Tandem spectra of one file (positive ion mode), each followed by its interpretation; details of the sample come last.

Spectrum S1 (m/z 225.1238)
95.0492, 19% "C6H7O+"
105.0336, 59% "C7H5O+"
107.0492, 23% "C7H7O+"
121.0648, 12% "C8H9O+"
134.0964, 14% "C9H12N+ (loss of C2H5NO3)"
150.0547, 20% "C8H8NO2+ (loss of C3H9NO)"
151.0391, 100% "C8H7O3+ (loss of C3H10N2)"
161.1074, 20% "C10H13N2+ (loss of CH2O2 + H2O)"
179.0691, 20%
180.0653, 12% "C9H10NO3+ (loss of C2H7N)"
207.0786, 19%
207.1381, 16%
208.0962, 11% "C11H14NO3+ (loss of NH3)"
225.1237, 25% "C11H17N2O3+ (precursor)"
Ion formula probably C11H17N2O3+. A better scan would help confirm this. Estimated probability 0.81. RT = 87 s

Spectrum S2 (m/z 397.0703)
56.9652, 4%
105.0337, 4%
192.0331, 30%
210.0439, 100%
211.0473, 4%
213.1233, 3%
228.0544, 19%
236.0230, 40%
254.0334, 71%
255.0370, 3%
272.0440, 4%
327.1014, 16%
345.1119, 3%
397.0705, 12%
Formula candidates: C16H17N2O8S+ (87% of fragment height). The first would be C16H16N2O8S as [M+H]+. Assuming C16H17N2O8S+: main product ions: 254.0334 C7H12NO7S+, 236.0230 C7H10NO6S+, 210.0439 C6H12NO5S+, 192.0331 C6H10NO4S+, 105.0337 C7H5O+. RT = 88 s

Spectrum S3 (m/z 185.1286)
85.0285, 11% "C4H5O2+"
98.0601, 7% "C5H8NO+ (loss of C4H9NO)"
100.0757, 6% "C5H10NO+ (loss of C4H7NO)"
109.0285, 58%
110.0317, 9%
125.0597, 2%
125.1073, 25% "C7H13N2+ (loss of C2H4O2)"
126.0914, 100% "C7H12NO+ (loss of C2H5NO)"
138.0549, 5%
139.0389, 2%
143.1180, 14% "C7H15N2O+ (loss of C2H2O)"
153.0546, 4%
162.0552, 3%
185.1285, 19% "C9H17N2O2+ (precursor)"
Tentatively N-[3-(2-oxopyrrolidin-1-yl)propyl]acetamide, CC(=O)NCCCN1CCCC1=O (C9H16N2O2, [M+H]+). Estimated probability 0.53. RT = 89 s.
Ranked candidates for C9H16N2O2 [M+H]+: N-[3-(2-oxopyrrolidin-1-yl)propyl]acetamide, CC(=O)NCCCN1CCCC1=O 0.53; none of these 0.47

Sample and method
Organism: Homo sapiens
MS platform: Q Exactive
Extract: methanol
Method: C18 positive ESI, Q Exactive
Material: urine
Clinical group: healthy
Study: Amerindians UrbanizationGradient
Repository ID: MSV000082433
